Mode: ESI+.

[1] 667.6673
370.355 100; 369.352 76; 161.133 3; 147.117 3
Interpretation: Candidate ion formulas, none certain: C42H87N2O3+ (67% of fragment height). Elutes at 10.7 min.

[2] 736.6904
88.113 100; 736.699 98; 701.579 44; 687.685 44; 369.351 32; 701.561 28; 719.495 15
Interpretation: The ion is C50H90NO2+. Elutes at 10.7 min.

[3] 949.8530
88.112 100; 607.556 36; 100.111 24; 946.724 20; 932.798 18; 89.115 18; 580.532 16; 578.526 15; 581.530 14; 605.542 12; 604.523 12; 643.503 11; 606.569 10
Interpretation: Low-mass fragments fit 100.111 C6H14N+, 88.112 C5H14N+. Elutes at 10.9 min.

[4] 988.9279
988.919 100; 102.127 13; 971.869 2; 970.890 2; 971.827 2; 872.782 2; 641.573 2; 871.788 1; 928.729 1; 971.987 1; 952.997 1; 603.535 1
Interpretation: Ion formula probably C63H122NO6+. A better scan would help confirm this. Confidence 0.71. Elutes at 10.9 min.
Annotated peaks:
- 603.535 = C39H71O4+
- 641.573 = C39H77O6+
- 872.782 = C56H104O6+•
- 970.890 = C63H118O6+•
- 988.919 = C63H122NO6+ precursor

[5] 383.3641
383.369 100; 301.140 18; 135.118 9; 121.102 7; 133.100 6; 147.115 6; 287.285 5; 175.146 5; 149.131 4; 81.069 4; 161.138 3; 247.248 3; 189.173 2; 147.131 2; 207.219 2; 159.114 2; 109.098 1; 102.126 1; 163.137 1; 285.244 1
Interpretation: Low-mass fragments fit 149.131 C11H17+, 81.069 C6H9+. Elutes at 10.9 min.

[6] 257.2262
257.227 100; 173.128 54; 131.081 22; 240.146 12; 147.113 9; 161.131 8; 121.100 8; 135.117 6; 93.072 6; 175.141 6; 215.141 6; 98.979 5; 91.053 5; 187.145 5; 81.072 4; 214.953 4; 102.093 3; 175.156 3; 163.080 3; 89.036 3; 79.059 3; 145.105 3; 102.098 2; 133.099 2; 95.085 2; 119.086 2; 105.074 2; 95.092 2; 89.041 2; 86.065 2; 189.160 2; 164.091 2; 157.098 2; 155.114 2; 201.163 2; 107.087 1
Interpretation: Ion formula probably C19H29+. The call may need more than this one scan. Elutes at 11.0 min.

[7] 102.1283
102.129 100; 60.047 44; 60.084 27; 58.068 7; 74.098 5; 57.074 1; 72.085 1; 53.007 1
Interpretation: Ion formula probably C6H16N+. May be an in-source fragment. Elutes at 11.1 min.

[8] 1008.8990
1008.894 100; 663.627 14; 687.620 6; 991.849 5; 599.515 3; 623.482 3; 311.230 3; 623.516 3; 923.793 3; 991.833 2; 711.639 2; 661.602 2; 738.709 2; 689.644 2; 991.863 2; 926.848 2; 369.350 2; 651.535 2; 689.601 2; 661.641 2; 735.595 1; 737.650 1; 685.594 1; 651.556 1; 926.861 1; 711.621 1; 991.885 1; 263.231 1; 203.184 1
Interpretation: Ion formula probably C65H118NO6+. Elutes at 11.2 min.
Annotated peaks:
- 369.350 = C27H45+
- 651.535 = C43H71O4+
- 651.556 = C40H75O6+
- 661.602 = C42H79NO4+•
- 663.627 = C43H83O4+
- 689.644 = C45H85O4+
- 738.709 = C50H92NO2+
- 923.793 = C59H105NO6+•
- 926.848 = C60H112NO5+
- 991.863 = C65H115O6+
- 1008.894 = C65H118NO6+ precursor

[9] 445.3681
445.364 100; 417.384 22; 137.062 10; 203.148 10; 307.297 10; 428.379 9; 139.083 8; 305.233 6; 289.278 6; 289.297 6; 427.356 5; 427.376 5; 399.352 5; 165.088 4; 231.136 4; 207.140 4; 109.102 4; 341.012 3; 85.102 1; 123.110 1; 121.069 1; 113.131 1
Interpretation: Neutral losses: H2O to 427.356. Low-mass fragments fit 109.102 C8H13+. Elutes at 11.3 min.

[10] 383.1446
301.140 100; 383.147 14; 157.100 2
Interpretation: Candidate ion formulas, none certain: C17H23N2O8+ (55% of fragment height). Elutes at 11.5 min.

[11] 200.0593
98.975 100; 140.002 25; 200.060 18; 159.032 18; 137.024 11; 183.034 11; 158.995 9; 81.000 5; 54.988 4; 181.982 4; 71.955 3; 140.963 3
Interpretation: Likely calcium adduct ion: CaC7H14NO3+. Confidence 0.58. Elutes at 11.7 min.

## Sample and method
Method: positive mode QTOF
Run type: pooled QC
Data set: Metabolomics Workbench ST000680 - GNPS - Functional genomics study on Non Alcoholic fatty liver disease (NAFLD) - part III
